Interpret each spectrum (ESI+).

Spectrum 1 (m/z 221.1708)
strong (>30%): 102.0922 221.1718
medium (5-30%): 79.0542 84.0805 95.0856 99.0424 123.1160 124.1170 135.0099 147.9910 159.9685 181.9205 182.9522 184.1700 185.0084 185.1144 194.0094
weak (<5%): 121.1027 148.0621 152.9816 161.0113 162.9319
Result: Not annotated. Elutes at 1.8 min.

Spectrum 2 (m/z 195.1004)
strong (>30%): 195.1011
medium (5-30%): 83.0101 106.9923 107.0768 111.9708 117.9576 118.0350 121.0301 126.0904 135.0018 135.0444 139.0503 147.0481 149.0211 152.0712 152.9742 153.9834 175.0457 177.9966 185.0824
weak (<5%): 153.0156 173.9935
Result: Ion formula probably C9H16NaO3+. A better scan would help confirm this. Elutes at 1.8 min.

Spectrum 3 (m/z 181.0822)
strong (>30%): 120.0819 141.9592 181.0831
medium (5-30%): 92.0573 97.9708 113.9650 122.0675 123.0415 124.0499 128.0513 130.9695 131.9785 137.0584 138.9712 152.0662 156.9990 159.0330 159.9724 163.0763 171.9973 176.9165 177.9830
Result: By mass alone: 120.0819 C8H10N+. Often a marker: 120.0819 (phenylalanine immonium); isomers are possible. Elutes at 1.8 min.

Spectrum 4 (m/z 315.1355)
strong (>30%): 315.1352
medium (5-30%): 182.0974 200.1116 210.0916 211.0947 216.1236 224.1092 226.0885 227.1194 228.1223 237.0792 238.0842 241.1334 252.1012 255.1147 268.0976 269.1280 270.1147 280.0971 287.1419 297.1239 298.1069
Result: Ion C17H19N2O4+, likely [M+H]+ of C17H18N2O4; structure open. A better scan would help confirm this. Estimated probability 0.76. Elutes at 1.8 min.
Structure candidates for C17H18N2O4 [M+H]+, most likely first: 0.07 C=CC1=C(C)C(=O)NC1=Cc1[nH]c(C=O)c(CCC(=O)O)c1C | 0.05 C=CC1=C(C)C(=Cc2[nH]c(C=O)c(CCC(=O)O)c2C)NC1=O | 0.88 not listed
Peak formulas, by exact mass: 182.0974: C13H12N+ | 210.0916: C14H12NO+ | 224.1092: C15H14NO+ | 226.0885: C14H12NO2+ | 227.1194: C14H15N2O+ | 237.0792: C15H11NO2+• | 241.1334: C15H17N2O+ | 255.1147: C15H15N2O2+ | 268.0976: C16H14NO3+ | 269.1280: C16H17N2O2+ | 270.1147: C16H16NO3+ | 280.0971: C17H14NO3+ | 287.1419: C16H19N2O3+ | 297.1239: C17H17N2O3+ | 298.1069: C17H16NO4+ | 315.1352: precursor

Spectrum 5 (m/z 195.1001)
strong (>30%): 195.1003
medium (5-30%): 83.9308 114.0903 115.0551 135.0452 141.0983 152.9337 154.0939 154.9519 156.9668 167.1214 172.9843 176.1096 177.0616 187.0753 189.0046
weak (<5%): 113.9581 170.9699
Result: Ion formula probably C9H16NaO3+. A better scan would help confirm this. Elutes at 1.8 min.

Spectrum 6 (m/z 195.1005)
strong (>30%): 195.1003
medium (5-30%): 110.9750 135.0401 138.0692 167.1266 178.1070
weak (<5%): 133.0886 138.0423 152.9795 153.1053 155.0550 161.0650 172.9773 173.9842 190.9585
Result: Ion formula probably C9H16NaO3+. A better scan would help confirm this. Elutes at 1.8 min.

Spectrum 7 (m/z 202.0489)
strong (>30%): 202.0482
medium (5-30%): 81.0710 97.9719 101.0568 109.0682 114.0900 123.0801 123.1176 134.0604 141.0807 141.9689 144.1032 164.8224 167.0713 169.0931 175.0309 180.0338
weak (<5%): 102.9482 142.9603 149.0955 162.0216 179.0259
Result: Ion formula probably C9H9NNaO3+. This ion alone may not settle the call. Elutes at 1.9 min.

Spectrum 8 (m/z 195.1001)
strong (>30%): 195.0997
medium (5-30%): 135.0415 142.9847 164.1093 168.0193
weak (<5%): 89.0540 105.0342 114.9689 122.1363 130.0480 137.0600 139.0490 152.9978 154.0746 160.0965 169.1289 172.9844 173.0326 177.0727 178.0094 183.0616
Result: Ion formula probably C9H16NaO3+. A better scan would help confirm this. Elutes at 1.9 min.

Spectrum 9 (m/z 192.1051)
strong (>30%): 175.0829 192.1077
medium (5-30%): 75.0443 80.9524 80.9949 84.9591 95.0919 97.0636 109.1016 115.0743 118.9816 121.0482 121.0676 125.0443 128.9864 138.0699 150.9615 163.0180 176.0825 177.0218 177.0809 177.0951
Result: Composition C8H18NO2S+; not identified further. A better scan would help confirm this. Some main peaks are unassigned, so the spectrum may be mixed. Elutes at 1.9 min.

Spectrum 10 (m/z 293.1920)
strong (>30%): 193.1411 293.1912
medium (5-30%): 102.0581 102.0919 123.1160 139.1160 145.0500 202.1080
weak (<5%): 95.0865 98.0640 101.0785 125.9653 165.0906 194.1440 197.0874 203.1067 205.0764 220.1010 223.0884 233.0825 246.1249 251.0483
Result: By mass alone: 95.0865 C7H11+. Elutes at 1.9 min.

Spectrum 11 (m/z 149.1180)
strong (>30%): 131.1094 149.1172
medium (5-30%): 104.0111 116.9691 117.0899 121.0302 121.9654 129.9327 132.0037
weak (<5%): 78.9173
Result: Ion formula probably C7H17O3+. Elutes at 2.0 min.

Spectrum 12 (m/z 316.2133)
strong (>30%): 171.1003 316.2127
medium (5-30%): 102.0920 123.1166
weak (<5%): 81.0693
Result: Ion formula probably C16H30NO5+. A better scan would help confirm this. Elutes at 2.0 min.

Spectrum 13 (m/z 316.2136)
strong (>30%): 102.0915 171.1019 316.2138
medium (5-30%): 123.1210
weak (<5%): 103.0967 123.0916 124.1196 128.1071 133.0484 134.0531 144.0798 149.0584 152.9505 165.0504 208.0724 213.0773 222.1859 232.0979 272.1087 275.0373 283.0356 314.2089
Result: Ion C16H30NO5+, likely [M+H]+ of C16H29NO5; structure open. A better scan would help confirm this. Estimated probability 0.72. Elutes at 2.0 min.
Structure candidates for C16H29NO5 [M+H]+, most likely first: 0.28 COC(=O)CCC(=O)OCCN1C(C)(C)CC(O)CC1(C)C | 0.72 not listed
Peak formulas, by exact mass: 102.0915: C5H12NO+ | 128.1071: C7H14NO+ | 171.1019: C9H15O3+ | 222.1859: C14H24NO+ | 316.2138: precursor

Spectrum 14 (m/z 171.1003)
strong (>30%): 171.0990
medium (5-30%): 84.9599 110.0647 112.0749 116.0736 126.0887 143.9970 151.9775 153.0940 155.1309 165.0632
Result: Ion formula probably C7H16NaO3+. This ion alone may not settle the call. Elutes at 2.0 min.

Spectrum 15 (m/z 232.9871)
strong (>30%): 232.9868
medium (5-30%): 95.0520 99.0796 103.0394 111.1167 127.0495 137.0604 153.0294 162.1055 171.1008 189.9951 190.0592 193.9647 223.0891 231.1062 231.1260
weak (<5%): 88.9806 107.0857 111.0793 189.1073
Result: Neutral losses: SO3 to 153.0294. Elutes at 2.1 min.

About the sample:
Sample origin: Homo sapiens
MS platform: maXis 4G
Preparation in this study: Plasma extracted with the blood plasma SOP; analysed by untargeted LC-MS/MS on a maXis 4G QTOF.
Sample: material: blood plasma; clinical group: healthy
Project: Nobel twin study blood plasma
MassIVE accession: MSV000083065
